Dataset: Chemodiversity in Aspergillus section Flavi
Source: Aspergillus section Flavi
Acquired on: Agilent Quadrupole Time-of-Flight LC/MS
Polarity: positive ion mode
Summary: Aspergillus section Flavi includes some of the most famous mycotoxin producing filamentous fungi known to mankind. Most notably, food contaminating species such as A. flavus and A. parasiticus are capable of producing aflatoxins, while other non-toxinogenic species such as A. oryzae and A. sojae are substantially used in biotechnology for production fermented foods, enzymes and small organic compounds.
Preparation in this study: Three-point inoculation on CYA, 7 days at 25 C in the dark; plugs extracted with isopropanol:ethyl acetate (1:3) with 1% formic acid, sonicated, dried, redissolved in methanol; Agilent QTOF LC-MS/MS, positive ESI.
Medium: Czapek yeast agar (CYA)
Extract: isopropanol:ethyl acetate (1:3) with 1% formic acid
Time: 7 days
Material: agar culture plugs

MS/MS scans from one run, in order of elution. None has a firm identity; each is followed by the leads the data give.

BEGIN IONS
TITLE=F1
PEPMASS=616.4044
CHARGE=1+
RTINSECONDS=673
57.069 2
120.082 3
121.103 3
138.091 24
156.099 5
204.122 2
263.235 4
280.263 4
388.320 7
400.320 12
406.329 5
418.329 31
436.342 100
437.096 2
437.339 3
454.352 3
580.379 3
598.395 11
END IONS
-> C32H58NO10+; most likely C32H57NO10 as [M+H]+. No structure assigned. Confidence 0.88.
Peak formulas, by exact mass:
  m/z 138.091 C8H12NO+
  m/z 388.320 C25H42NO2+
  m/z 406.329 C25H44NO3+
  m/z 418.329 C26H44NO3+
  m/z 436.342 C26H46NO4+
  m/z 598.395 C32H56NO9+

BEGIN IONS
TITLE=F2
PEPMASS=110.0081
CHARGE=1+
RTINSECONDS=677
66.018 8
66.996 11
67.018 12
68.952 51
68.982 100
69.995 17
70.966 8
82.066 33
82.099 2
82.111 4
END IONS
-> Reads as inorganic or metal-containing ion. A better scan would help confirm this. Confidence 0.78.

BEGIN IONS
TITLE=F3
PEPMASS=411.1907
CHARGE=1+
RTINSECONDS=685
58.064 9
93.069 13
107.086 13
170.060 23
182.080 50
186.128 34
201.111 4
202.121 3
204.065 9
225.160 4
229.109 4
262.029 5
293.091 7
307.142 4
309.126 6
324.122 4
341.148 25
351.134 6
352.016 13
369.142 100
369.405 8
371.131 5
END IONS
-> Tentative composition C23H27N2O5+. Confidence 0.85.
Peak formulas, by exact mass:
  m/z 58.064 C3H8N+
  m/z 93.069 C7H9+
  m/z 107.086 C8H11+
  m/z 170.060 C11H8NO+
  m/z 182.080 C9H12NO3+
  m/z 186.128 C13H16N+
  m/z 204.065 C11H10NO3+
  m/z 293.091 C17H13N2O3+
  m/z 341.148 C19H21N2O4+
  m/z 351.134 C20H19N2O4+

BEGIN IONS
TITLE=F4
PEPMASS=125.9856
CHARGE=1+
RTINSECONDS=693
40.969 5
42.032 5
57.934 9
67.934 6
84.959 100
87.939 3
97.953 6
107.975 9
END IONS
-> Reads as inorganic or metal-containing ion. Confidence 0.65.

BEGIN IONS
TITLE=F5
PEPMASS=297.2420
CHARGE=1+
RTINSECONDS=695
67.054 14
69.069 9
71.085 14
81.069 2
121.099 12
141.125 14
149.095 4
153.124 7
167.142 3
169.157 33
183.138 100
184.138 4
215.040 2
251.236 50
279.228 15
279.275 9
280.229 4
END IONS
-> C18H33O3+; most likely C18H32O3 as [M+H]+. No structure assigned. Confidence 0.86.
Peak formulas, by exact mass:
  m/z 67.054 C5H7+
  m/z 69.069 C5H9+
  m/z 71.085 C5H11+
  m/z 169.157 C11H21O+
  m/z 183.138 C11H19O2+
  m/z 251.236 C17H31O+

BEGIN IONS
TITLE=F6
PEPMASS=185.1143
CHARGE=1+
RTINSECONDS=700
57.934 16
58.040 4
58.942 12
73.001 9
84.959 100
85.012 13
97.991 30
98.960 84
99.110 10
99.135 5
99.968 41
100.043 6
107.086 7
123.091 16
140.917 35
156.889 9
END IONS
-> Reads as inorganic or metal-containing ion. Confidence 0.80.

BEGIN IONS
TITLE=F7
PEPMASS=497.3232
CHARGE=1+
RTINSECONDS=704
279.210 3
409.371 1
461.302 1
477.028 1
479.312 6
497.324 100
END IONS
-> Tentative composition C29H46NaO5+. Confidence 0.79.
Peak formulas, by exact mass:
  m/z 279.210 C21H27+
  m/z 479.312 C29H44NaO4+
  m/z 497.324 C29H46NaO5+ (precursor)

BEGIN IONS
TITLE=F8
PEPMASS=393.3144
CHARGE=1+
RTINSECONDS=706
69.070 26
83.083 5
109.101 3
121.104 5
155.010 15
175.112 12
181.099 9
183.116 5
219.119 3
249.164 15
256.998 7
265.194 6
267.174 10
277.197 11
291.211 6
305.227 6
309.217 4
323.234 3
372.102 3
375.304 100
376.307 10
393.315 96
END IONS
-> Tentative composition C28H41O+. Confidence 0.77.
Peak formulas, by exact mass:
  m/z 69.070 C5H9+
  m/z 175.112 C12H15O+
  m/z 183.116 C14H15+
  m/z 249.164 C19H21+
  m/z 265.194 C20H25+
  m/z 267.174 C19H23O+
  m/z 291.211 C22H27+
  m/z 375.304 C28H39+
  m/z 393.315 C28H41O+ (precursor)

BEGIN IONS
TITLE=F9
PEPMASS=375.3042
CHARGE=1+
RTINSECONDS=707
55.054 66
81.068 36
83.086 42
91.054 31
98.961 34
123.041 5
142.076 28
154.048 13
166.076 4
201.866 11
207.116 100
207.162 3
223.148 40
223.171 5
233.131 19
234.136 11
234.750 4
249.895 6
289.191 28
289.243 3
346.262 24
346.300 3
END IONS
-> Tentative composition C28H39+. Another ion of the same compound would help confirm this. Confidence 0.75.
Peak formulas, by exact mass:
  m/z 55.054 C4H7+
  m/z 83.086 C6H11+
  m/z 91.054 C7H7+
  m/z 142.076 C11H10+•
  m/z 207.116 C16H15+
  m/z 223.148 C17H19+
  m/z 233.131 C18H17+

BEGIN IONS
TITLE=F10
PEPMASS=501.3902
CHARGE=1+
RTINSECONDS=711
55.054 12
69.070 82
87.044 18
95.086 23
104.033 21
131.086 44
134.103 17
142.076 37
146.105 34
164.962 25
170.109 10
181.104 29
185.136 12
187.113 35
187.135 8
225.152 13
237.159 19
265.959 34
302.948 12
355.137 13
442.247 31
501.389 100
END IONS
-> Low-mass fragments fit 95.086 C7H11+, 87.044 C4H7O2+, 69.070 C5H9+, 55.054 C4H7+. Formula: undetermined. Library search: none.

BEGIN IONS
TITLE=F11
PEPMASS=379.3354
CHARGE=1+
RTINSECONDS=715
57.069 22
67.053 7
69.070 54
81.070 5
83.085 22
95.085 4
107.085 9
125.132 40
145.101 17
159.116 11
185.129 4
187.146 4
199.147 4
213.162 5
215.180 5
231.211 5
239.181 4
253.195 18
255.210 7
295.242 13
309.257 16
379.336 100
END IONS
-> Tentatively Ergosterol, CC(C)C(C)C=CC(C)C1CCC2C3=CC=C4CC(O)CCC4(C)C3CCC21C (C28H44O, [M+H-H2O]+). Confidence 0.56.
Possible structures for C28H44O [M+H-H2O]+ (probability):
  Ergosterol, CC(C)C(C)C=CC(C)C1CCC2C3=CC=C4CC(O)CCC4(C)C3CCC21C (0.56)
  none of these (0.44)
Peak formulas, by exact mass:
  m/z 57.069 C4H9+
  m/z 67.053 C5H7+
  m/z 69.070 C5H9+
  m/z 81.070 C6H9+
  m/z 83.085 C6H11+
  m/z 95.085 C7H11+
  m/z 107.085 C8H11+
  m/z 125.132 C9H17+
  m/z 145.101 C11H13+
  m/z 159.116 C12H15+
  m/z 199.147 C15H19+
  m/z 213.162 C16H21+
  m/z 215.180 C16H23+
  m/z 231.211 C17H27+
  m/z 253.195 C19H25+
  m/z 255.210 C19H27+
  m/z 295.242 C22H31+
  m/z 309.257 C23H33+
  m/z 379.336 C28H43+ (precursor)

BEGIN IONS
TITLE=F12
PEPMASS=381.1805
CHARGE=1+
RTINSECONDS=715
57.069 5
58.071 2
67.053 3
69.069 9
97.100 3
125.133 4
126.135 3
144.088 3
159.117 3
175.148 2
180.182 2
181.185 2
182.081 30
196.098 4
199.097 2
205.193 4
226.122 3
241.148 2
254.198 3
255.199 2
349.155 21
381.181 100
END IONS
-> C22H25N2O4+; most likely C22H24N2O4 as [M+H]+. No structure assigned. Confidence 0.78.
Peak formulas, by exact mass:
  m/z 57.069 C4H9+
  m/z 67.053 C5H7+
  m/z 69.069 C5H9+
  m/z 125.133 C9H17+
  m/z 159.117 C12H15+
  m/z 175.148 C13H19+
  m/z 182.081 C9H12NO3+
  m/z 196.098 C13H12N2+•
  m/z 226.122 C15H16NO+
  m/z 349.155 C21H21N2O3+
  m/z 381.181 C22H25N2O4+ (precursor)

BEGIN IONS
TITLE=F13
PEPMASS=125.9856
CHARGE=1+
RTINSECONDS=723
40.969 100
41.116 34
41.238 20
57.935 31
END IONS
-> Reads as inorganic or metal-containing ion. Confidence 0.80.

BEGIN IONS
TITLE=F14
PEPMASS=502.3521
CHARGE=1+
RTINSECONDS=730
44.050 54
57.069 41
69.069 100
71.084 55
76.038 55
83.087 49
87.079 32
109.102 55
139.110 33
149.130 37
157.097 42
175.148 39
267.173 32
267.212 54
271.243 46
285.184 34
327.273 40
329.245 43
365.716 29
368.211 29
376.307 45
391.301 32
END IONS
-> Tentative composition C30H48NO5+.

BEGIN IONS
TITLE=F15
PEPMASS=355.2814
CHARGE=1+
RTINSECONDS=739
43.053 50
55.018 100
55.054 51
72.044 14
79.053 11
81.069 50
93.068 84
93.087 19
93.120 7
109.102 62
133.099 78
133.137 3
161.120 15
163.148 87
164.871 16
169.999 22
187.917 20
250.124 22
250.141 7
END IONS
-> Low-mass fragments fit 79.053 C6H7+, 72.044 C3H6NO+, 55.054 C4H7+, 55.018 C3H3O+. Formula: undetermined. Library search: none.

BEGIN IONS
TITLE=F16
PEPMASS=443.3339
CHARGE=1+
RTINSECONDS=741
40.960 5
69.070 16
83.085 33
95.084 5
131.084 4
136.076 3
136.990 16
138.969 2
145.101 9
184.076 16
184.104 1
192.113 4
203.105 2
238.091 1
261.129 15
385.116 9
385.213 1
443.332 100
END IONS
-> Low-mass fragments fit 145.101 C11H13+, 83.085 C6H11+, 69.070 C5H9+. Formula: undetermined. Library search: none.

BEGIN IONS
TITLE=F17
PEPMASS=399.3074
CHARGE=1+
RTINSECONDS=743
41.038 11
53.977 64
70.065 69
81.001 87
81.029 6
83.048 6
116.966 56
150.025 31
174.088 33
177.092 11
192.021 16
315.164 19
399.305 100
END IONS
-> Low-mass fragments fit 70.065 C4H8N+, 41.038 C3H5+. Formula: undetermined. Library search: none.

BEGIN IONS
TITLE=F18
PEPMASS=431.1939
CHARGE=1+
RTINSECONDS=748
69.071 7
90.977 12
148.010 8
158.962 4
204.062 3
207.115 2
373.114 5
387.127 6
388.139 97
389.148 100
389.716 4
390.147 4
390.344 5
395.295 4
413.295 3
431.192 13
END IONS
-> C24H28N2NaO4+; most likely C24H28N2O4 as [M+Na]+. No structure assigned. Another ion of the same compound would help confirm this. Confidence 0.81.
Peak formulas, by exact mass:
  m/z 69.071 C5H9+
  m/z 373.114 C20H18N2NaO4+
  m/z 388.139 C21H21N2NaO4+•
  m/z 389.148 C21H22N2NaO4+
  m/z 431.192 C24H28N2NaO4+ (precursor)

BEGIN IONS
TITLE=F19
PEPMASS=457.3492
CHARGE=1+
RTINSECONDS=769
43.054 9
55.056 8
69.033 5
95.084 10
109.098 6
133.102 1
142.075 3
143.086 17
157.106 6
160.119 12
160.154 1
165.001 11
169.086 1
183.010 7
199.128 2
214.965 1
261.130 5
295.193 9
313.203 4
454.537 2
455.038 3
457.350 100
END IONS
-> Low-mass fragments fit 143.086 C11H11+, 43.054 C3H7+. Formula: undetermined. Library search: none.

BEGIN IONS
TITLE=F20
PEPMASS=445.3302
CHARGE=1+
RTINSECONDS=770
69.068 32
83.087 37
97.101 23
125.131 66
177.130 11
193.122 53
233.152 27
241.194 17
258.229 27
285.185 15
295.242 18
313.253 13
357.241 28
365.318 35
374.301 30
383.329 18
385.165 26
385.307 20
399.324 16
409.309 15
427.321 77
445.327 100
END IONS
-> Neutral losses: 2 H2O to 409.309, CH2O2 to 399.324. Low-mass fragments fit 97.101 C7H13+. Formula: undetermined. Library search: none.

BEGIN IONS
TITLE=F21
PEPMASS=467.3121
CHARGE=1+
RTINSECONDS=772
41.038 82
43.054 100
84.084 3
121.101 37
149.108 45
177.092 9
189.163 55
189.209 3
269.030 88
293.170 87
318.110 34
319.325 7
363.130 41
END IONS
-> C28H44NaO4+; most likely C28H44O4 as [M+Na]+. No structure assigned. Another ion of the same compound would help confirm this. Confidence 0.77.
Peak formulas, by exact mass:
  m/z 41.038 C3H5+
  m/z 43.054 C3H7+
  m/z 121.101 C9H13+
  m/z 189.163 C14H21+
  m/z 293.170 C15H26NaO4+

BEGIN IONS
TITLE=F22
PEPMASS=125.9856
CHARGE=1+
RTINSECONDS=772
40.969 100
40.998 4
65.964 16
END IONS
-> Reads as inorganic or metal-containing ion. A better scan would help confirm this. Confidence 0.78.
